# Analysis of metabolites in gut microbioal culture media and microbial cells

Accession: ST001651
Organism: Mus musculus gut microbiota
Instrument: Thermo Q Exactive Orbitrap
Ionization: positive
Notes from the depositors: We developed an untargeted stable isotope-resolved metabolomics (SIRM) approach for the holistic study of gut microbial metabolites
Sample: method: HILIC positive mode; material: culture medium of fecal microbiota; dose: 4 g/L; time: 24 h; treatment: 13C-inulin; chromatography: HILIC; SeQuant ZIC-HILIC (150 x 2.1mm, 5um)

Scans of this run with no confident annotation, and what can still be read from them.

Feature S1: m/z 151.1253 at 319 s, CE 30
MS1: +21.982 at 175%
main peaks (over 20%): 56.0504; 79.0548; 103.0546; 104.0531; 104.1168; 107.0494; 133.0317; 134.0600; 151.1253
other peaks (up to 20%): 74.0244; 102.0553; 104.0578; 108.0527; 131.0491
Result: Fragments with one fitting formula: 79.0548 C6H7+, 56.0504 C3H6N+.

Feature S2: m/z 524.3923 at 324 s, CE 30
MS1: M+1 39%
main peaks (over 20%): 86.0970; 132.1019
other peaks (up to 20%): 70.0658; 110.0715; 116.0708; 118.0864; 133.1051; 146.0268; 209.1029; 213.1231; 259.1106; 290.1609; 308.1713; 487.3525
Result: Fragments with one fitting formula: 118.0864 C5H12NO2+, 116.0708 C5H10NO2+, 86.0970 C5H12N+, 70.0658 C4H8N+. Commonly read as 86.0970 (leucine or isoleucine immonium), though other structures fit.

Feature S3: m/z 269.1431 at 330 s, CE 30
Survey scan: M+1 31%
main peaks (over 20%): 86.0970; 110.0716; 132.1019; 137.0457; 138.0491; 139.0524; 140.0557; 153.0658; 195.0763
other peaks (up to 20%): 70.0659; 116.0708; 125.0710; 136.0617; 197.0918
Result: Fragments with one fitting formula: 86.0970 C5H12N+, 70.0659 C4H8N+. Commonly read as 86.0970 (leucine or isoleucine immonium), though other structures fit.

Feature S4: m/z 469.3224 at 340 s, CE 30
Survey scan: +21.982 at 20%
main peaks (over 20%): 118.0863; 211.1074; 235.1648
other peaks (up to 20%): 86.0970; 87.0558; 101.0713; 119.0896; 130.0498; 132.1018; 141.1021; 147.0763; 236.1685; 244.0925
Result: Assigned ions: 235.1648 C10H23N2O4+, 211.1074 C10H15N2O3+, 118.0863 C5H12NO2+. Best ion formula, uncertain: C20H45N4O8+. (p = 0.65)

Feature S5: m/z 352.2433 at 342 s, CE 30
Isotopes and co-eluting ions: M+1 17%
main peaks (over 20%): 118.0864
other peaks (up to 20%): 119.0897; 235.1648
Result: Fragments with one fitting formula: 118.0864 C5H12NO2+. Ranked ion formulas (unconfirmed): C17H39NO2PS+ (100% of fragment height).

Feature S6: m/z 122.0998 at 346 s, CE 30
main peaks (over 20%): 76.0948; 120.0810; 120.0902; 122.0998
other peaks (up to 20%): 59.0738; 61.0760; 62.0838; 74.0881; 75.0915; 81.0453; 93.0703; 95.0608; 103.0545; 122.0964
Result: Losses from the precursor: CH2O2 to 76.0948.

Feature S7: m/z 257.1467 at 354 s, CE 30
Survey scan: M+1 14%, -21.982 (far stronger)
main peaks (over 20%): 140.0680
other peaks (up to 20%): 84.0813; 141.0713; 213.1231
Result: Best ion formula, uncertain: C10H22N2NaO4+. (p = 0.84)

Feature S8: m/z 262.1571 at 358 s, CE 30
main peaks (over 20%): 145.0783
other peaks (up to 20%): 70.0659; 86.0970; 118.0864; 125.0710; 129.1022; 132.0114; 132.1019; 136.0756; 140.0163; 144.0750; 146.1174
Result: Fragments with one fitting formula: 118.0864 C5H12NO2+, 86.0970 C5H12N+, 70.0659 C4H8N+.

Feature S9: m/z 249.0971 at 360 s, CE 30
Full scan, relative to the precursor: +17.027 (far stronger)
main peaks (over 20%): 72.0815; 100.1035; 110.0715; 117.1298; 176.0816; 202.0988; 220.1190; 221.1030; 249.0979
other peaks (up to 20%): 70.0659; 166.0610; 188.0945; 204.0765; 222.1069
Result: Losses from the precursor: CO to 221.1030, CH3NO to 204.0765. Fragments with one fitting formula: 110.0715 C5H8N3+, 72.0815 C4H10N+, 70.0659 C4H8N+. Commonly read as 110.0715 (histidine immonium), though other structures fit.

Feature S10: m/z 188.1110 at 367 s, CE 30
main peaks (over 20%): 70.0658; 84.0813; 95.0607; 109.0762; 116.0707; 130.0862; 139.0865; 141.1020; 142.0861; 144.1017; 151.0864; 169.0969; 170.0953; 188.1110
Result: Composition C8H15N2O3+; not identified further. The selected precursor is its M+1 isotope peak. (p = 0.97)

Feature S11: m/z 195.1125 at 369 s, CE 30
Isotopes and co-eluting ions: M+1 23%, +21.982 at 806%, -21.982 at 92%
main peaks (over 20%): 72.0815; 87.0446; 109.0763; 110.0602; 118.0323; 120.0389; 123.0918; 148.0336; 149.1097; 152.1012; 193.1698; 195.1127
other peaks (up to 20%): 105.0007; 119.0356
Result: Assigned ions: 123.0918 C7H11N2+, 110.0602 C6H8NO+, 109.0763 C6H9N2+, 87.0446 C4H7O2+, 72.0815 C4H10N+. Best ion formula, uncertain: C10H15N2O2+.

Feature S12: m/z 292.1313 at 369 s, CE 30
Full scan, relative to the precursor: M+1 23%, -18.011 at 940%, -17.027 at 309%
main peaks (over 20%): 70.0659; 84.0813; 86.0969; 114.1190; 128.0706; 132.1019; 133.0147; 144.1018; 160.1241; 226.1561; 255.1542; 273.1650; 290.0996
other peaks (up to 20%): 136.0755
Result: Best ion formula, uncertain: C11H22N3O4S+. This ion alone may not settle the call. (p = 0.63)

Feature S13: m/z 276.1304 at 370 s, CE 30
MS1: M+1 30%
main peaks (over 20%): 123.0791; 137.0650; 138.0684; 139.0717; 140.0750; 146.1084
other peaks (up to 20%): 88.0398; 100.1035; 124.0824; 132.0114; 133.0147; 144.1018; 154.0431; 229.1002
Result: Not annotated.

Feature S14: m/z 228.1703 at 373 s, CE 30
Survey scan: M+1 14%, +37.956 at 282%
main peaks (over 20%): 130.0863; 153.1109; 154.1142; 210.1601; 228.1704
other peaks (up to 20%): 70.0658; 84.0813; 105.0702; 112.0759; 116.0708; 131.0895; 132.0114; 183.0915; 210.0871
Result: Losses from the precursor: H2O to 210.1601. Best ion formula, uncertain: C11H22N3O2+. The call may need more than this one scan. (p = 0.74)

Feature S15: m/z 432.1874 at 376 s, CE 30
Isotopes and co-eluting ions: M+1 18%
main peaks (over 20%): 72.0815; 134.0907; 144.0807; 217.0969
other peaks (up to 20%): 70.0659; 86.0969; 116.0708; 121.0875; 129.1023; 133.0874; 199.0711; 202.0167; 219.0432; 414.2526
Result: Fragments with one fitting formula: 144.0807 C10H10N+, 116.0708 C5H10NO2+, 86.0969 C5H12N+, 72.0815 C4H10N+, 70.0659 C4H8N+.

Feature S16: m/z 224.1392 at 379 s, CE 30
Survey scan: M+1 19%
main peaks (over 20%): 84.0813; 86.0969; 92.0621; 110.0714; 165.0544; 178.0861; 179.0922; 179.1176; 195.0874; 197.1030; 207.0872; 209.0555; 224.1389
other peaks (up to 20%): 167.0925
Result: Losses from the precursor: CH3NO to 179.1176. Peaks explained: 179.1176 C10H15N2O+, 178.0861 C10H12NO2+, 110.0714 C5H8N3+, 86.0969 C5H12N+, 84.0813 C5H10N+. Best ion formula, uncertain: C11H18N3O2+. (p = 0.60)

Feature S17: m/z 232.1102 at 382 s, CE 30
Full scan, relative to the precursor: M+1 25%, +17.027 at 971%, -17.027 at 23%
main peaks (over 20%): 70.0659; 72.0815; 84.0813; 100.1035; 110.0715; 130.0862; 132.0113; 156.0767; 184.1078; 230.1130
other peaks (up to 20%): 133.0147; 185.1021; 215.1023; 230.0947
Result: Best ion formula, uncertain: C9H16N3O4+. The selected precursor is its M+2 isotope peak. (p = 0.76)

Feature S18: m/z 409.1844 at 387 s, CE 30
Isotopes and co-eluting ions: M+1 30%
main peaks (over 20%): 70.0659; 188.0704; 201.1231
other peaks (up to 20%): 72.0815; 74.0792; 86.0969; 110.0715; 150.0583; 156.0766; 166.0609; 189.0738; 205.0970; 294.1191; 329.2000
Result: Fragments with one fitting formula: 156.0766 C6H10N3O2+, 110.0715 C5H8N3+, 86.0969 C5H12N+, 72.0815 C4H10N+, 70.0659 C4H8N+. Commonly read as 110.0715 (histidine immonium), 86.0969 (leucine or isoleucine immonium), 70.0659 (proline immonium), though other structures fit.

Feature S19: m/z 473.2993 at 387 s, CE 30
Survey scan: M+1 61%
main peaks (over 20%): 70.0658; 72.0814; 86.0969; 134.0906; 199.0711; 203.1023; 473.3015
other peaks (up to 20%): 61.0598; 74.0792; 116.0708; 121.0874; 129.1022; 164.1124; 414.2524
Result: Fragments with one fitting formula: 116.0708 C5H10NO2+, 86.0969 C5H12N+, 72.0814 C4H10N+, 70.0658 C4H8N+. Commonly read as 86.0969 (leucine or isoleucine immonium), 70.0658 (proline immonium), though other structures fit.

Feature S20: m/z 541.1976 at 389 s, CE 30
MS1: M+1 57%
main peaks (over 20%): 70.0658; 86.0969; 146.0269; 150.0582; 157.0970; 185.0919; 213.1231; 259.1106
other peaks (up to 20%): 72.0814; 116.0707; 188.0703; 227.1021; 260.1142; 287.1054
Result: Fragments with one fitting formula: 116.0707 C5H10NO2+, 86.0969 C5H12N+, 72.0814 C4H10N+, 70.0658 C4H8N+. Commonly read as 86.0969 (leucine or isoleucine immonium), 70.0658 (proline immonium), though other structures fit.

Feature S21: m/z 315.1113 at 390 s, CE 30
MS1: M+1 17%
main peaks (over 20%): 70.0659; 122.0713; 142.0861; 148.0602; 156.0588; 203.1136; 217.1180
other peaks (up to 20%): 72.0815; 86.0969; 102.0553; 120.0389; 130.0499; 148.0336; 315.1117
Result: Fragments with one fitting formula: 130.0499 C5H8NO3+, 122.0713 C6H8N3+, 102.0553 C4H8NO2+, 86.0969 C5H12N+, 72.0815 C4H10N+, 70.0659 C4H8N+. Commonly read as 70.0659 (proline immonium), though other structures fit. Ranked ion formulas (unconfirmed): C12H19N4O4S+ (87% of fragment height).

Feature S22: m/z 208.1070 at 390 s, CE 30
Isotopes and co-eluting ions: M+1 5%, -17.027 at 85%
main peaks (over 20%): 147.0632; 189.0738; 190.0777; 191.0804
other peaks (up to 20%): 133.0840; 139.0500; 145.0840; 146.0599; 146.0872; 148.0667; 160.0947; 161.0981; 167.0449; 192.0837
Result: Losses from the precursor: NH3 to 191.0804. Fragments with one fitting formula: 139.0500 C6H7N2O2+.

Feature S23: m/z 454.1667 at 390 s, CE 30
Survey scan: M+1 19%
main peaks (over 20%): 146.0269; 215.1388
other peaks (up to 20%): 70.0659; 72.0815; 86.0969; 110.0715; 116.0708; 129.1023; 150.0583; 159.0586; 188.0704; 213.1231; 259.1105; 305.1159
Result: Fragments with one fitting formula: 116.0708 C5H10NO2+, 110.0715 C5H8N3+, 86.0969 C5H12N+, 70.0659 C4H8N+. Commonly read as 70.0659 (proline immonium), though other structures fit. Ranked ion formulas (unconfirmed): C17H32N3O7S2+ (100% of fragment height).

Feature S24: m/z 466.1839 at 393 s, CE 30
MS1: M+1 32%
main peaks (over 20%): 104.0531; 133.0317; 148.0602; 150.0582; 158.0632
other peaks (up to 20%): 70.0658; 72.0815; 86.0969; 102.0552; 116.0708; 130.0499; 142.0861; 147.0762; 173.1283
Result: Fragments with one fitting formula: 147.0762 C5H11N2O3+, 130.0499 C5H8NO3+, 116.0708 C5H10NO2+, 102.0552 C4H8NO2+, 86.0969 C5H12N+, 72.0815 C4H10N+, 70.0658 C4H8N+. Commonly read as 86.0969 (leucine or isoleucine immonium), though other structures fit.

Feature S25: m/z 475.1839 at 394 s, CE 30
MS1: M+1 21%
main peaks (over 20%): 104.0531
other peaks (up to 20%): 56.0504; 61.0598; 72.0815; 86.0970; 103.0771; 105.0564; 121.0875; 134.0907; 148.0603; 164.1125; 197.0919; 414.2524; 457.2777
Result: Fragments with one fitting formula: 86.0970 C5H12N+, 72.0815 C4H10N+, 56.0504 C3H6N+.

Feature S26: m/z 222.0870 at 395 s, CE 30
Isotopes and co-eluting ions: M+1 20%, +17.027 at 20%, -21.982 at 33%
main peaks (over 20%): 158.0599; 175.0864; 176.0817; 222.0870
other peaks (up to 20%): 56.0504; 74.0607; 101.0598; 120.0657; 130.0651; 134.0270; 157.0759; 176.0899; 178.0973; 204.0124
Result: Losses from the precursor: CO2 to 178.0973, CH2O2 to 176.0817. Main product ions: 178.0973 C9H12N3O+, 176.0817 C9H10N3O+, 130.0651 C9H8N+, 101.0598 C5H9O2+, 74.0607 C3H8NO+, 56.0504 C3H6N+. Best ion formula, uncertain: C10H12N3O3+.

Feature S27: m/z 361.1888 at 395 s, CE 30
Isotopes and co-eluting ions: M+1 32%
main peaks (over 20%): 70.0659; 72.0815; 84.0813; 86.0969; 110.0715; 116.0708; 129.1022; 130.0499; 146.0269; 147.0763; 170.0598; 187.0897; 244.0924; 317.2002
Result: Losses from the precursor: CO2 to 317.2002. Fragments with one fitting formula: 147.0763 C5H11N2O3+, 130.0499 C5H8NO3+, 116.0708 C5H10NO2+, 86.0969 C5H12N+, 84.0813 C5H10N+, 72.0815 C4H10N+, 70.0659 C4H8N+. Commonly read as 86.0969 (leucine or isoleucine immonium), 84.0813 (lysine or pipecolate immonium), 70.0659 (proline immonium), though other structures fit.

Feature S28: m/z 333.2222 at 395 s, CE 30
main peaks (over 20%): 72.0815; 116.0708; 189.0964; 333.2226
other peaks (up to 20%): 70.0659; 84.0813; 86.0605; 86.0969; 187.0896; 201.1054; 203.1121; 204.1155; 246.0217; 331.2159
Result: Fragments with one fitting formula: 116.0708 C5H10NO2+, 86.0969 C5H12N+, 86.0605 C4H8NO+, 84.0813 C5H10N+, 72.0815 C4H10N+, 70.0659 C4H8N+. Commonly read as 86.0969 (leucine or isoleucine immonium), 84.0813 (lysine or pipecolate immonium), 70.0659 (proline immonium), though other structures fit.

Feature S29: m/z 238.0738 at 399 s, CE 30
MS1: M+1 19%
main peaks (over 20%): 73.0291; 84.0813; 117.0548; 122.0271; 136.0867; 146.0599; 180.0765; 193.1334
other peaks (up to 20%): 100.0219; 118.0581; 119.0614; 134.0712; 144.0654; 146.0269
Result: Fragments with one fitting formula: 144.0654 C6H10NO3+, 136.0867 C7H10N3+, 134.0712 C7H8N3+, 117.0548 C5H9O3+, 84.0813 C5H10N+, 73.0291 C3H5O2+. Commonly read as 84.0813 (lysine or pipecolate immonium), though other structures fit.
